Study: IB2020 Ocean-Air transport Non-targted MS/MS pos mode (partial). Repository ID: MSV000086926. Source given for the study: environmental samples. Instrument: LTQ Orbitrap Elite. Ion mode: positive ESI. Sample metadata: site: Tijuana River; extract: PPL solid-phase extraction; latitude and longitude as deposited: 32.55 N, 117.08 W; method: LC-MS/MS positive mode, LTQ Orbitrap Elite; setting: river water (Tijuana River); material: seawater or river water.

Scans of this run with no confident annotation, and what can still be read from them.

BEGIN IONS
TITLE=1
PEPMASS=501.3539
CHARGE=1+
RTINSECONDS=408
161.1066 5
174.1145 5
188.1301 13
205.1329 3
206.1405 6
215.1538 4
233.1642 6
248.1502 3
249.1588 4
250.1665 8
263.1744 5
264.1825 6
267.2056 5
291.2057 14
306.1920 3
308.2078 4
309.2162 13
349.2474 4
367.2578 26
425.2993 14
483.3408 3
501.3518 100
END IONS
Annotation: Mass differences fit H2O to 483.3408. Small ions: 161.1066 C10H13N2+. No formula scored well. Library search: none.

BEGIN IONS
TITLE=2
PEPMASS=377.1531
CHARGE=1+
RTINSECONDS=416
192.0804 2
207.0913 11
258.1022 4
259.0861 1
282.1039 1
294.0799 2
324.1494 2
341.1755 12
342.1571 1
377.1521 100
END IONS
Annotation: Mass differences fit HCl to 341.1755. Assigned ions: 341.1755 C22H21N4+, 258.1022 C17H12N3+, 207.0913 C14H11N2+, 192.0804 C14H10N+. Ion formula probably C22H22ClN4+. (p = 0.57)

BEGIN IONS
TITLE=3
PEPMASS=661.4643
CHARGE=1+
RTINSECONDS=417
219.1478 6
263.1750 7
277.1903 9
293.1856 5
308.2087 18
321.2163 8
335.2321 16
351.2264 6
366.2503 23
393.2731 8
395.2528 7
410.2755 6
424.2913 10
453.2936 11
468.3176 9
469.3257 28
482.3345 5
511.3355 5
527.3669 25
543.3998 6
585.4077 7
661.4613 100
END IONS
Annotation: No formula scored well. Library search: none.

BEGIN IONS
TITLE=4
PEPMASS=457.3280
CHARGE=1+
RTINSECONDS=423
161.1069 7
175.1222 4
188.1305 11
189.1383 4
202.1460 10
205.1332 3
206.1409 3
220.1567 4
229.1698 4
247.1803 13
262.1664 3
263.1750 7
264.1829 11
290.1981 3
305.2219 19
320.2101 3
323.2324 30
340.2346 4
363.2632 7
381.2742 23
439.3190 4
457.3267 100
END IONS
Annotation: Peaks explained: 381.2742 C21H37N2O4+, 323.2324 C18H31N2O3+, 247.1803 C15H23N2O+. Ion formula probably C24H45N2O6+. (p = 0.56)

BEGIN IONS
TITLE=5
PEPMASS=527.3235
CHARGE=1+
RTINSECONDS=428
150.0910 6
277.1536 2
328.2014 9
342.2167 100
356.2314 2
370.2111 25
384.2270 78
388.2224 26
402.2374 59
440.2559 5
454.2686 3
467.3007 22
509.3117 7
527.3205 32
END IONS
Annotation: Mass differences fit C2H4O2 to 467.3007. Small ions: 150.0910 C9H12NO+. Candidate ion formulas, none certain: C29H43N4O5+, score 0.79. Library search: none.

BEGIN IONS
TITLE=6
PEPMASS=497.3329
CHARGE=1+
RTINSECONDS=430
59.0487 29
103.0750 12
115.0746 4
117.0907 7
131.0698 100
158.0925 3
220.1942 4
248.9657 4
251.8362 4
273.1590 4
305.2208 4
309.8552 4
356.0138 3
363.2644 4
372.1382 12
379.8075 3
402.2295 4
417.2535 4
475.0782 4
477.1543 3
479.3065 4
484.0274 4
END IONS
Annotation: Tentatively CCCCCCCOCCOCCOCCOCCOCCOCCOCCOCCC(=O)O (C24H48O10, [M+H]+). This ion alone may not settle the call. (p = 0.60)

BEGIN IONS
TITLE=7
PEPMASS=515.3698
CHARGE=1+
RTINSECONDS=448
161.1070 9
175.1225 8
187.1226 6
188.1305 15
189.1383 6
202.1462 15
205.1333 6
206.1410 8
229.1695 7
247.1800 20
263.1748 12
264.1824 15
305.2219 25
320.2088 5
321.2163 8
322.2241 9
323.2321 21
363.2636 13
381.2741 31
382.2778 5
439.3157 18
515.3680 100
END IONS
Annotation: Small ions: 161.1070 C10H13N2+. No formula scored well. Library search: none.

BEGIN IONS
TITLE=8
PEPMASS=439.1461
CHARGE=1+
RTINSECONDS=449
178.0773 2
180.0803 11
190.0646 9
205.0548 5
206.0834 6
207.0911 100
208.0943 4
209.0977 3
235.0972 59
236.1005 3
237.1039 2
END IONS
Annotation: No formula scored well. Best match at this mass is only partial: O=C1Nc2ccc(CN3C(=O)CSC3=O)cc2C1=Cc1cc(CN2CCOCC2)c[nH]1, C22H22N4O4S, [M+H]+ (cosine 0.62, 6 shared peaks).

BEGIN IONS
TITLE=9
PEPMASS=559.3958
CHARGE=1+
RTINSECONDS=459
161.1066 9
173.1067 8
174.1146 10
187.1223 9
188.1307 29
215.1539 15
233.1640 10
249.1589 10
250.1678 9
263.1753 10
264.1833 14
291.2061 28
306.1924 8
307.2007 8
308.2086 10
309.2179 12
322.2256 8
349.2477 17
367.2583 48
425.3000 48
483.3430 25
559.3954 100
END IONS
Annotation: Small ions: 173.1067 C11H13N2+, 161.1066 C10H13N2+. No formula scored well. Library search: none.

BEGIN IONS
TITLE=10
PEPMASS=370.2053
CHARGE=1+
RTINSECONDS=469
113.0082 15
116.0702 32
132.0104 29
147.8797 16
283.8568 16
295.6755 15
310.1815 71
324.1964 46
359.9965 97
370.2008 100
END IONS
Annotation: Mass differences fit C2H4O2 to 310.1815. The ion is C19H32NO4S+. This scan alone may not settle the call.

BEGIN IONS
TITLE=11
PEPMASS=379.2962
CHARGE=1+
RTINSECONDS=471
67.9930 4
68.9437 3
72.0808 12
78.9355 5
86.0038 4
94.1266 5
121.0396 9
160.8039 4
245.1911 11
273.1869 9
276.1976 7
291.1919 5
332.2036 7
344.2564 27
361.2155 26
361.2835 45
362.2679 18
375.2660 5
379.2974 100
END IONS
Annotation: Mass differences fit NH3 to 362.2679, H2O to 361.2835, H2O + NH3 to 344.2564. Small ions: 72.0808 C4H10N+. No formula scored well. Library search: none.

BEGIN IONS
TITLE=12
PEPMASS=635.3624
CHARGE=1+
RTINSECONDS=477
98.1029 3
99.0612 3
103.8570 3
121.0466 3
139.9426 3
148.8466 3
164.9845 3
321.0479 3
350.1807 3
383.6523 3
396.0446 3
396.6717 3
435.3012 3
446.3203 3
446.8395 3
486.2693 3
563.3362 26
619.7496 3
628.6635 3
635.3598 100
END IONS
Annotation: Ion formula probably C29H56NaO13+. This ion alone may not settle the call.

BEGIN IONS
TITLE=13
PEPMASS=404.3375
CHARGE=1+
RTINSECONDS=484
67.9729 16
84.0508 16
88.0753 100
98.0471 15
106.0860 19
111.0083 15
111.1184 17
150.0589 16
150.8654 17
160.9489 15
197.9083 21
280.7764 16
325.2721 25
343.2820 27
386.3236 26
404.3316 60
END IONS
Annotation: Fragment formulas: 386.3236 C22H44NO4+, 343.2820 C20H39O4+, 325.2721 C20H37O3+, 88.0753 C4H10NO+. Likely formula C22H45NO5 ([M+H]+, ion C22H46NO5+). (p = 0.75)

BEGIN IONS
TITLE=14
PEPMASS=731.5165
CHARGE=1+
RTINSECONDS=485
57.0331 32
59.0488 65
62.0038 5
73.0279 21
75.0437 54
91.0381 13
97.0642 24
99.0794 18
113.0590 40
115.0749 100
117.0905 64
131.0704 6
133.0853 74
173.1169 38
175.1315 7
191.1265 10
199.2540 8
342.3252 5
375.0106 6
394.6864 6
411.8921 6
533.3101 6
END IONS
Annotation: Fragment formulas: 133.0853 C6H13O3+, 117.0905 C6H13O2+, 115.0749 C6H11O2+, 59.0488 C3H7O+. Likely formula C36H74O14 ([M+H]+, ion C36H75O14+). (p = 0.71)

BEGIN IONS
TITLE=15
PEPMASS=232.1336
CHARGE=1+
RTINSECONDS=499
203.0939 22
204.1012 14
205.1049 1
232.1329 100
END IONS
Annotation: Mass differences fit C2H4 to 204.1012. Tentatively 7-Diethylamino-4-methylcoumarin, CCN(CC)c1ccc2c(C)cc(=O)oc2c1 (C14H17NO2, [M+H]+). (p = 0.64).
Structure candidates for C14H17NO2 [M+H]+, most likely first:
- 7-Diethylamino-4-methylcoumarin, CCN(CC)c1ccc2c(C)cc(=O)oc2c1, p=64%
- 4-ethoxy-1,2,3-trimethylcyclohepta[c]pyrrol-8-one, CCOc1cccc(=O)c2c(C)n(C)c(C)c12, p=5%
- not listed, p=31%

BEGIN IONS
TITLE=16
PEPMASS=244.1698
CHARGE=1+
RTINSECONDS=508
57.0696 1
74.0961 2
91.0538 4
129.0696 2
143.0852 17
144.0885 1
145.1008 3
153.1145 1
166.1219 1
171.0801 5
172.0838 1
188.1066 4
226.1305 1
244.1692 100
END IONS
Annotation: Mass differences fit C4H8 to 188.1066. Assigned ions: 188.1066 C12H14NO+, 171.0801 C12H11O+, 145.1008 C11H13+, 143.0852 C11H11+, 129.0696 C10H9+, 91.0538 C7H7+. Tentatively Isobutylphendienamide, CC(C)CNC(=O)C=CC=CCc1ccccc1 (C16H21NO, [M+H]+). (p = 0.63).
Structure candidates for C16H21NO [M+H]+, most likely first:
- Isobutylphendienamide, CC(C)CNC(=O)C=CC=CCc1ccccc1, p=63%
- not listed, p=37%

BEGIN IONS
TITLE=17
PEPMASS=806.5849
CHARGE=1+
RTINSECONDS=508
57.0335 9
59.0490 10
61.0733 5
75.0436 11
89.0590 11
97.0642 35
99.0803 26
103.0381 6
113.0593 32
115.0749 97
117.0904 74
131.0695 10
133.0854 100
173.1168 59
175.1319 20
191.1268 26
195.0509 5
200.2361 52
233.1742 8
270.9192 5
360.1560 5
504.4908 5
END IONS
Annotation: Main product ions: 200.2361 C13H30N+, 173.1168 C9H17O3+, 133.0854 C6H13O3+, 117.0904 C6H13O2+, 115.0749 C6H11O2+, 97.0642 C6H9O+. Ion formula probably C39H84NO15+. (p = 0.75)

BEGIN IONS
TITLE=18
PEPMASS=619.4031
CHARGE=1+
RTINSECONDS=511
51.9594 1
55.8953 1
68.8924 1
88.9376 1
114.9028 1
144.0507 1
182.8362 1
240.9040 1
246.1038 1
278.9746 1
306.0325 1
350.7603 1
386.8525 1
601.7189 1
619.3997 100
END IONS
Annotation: Ion formula probably C30H60NaO11+. This ion alone may not settle the call.

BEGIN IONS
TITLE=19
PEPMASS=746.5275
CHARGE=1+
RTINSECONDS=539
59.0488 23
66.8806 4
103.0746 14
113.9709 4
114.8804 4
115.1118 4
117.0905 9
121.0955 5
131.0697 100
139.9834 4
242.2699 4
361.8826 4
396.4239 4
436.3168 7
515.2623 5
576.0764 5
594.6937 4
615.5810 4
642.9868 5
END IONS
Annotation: Ion formula probably C36H76NO14+. This scan alone may not settle the call. (p = 0.81).
Structure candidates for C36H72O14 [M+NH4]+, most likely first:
- CC(O)COC(C)COC(C)COC(C)COC(C)COC(C)COC(C)COC(C)COC(C)COC(C)COC(C)COC(C)C(=O)O (in silico), p=7%
- CC(O)COC(C)COC(C)COC(C)COC(C)COC(C)COC(C)COC(C)COC(C)COC(C)COC(C)COCCC(=O)O, p=3%
- not listed, p=90%

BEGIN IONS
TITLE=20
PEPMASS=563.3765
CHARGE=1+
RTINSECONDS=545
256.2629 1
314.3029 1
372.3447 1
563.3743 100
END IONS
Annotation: The ion is C27H56NaO10+. This ion alone may not settle the call.

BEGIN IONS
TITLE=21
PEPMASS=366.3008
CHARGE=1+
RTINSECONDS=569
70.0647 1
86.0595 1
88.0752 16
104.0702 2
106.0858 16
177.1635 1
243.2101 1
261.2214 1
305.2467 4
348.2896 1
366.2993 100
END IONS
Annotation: Fragment formulas: 305.2467 C20H33O2+, 106.0858 C4H12NO2+, 88.0752 C4H10NO+. Probably FA 18:3 amide of diethanolamine, C22H39NO3, as [M+H]+. (p = 0.71)

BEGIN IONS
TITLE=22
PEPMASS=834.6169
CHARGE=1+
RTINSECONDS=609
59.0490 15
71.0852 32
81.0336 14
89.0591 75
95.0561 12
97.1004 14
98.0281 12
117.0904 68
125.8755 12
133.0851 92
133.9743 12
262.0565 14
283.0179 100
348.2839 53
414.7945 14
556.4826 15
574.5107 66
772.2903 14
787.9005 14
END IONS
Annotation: Small ions: 117.0904 C6H13O2+, 97.1004 C7H13+, 89.0591 C4H9O2+, 71.0852 C5H11+, 59.0490 C3H7O+. No formula scored well. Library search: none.
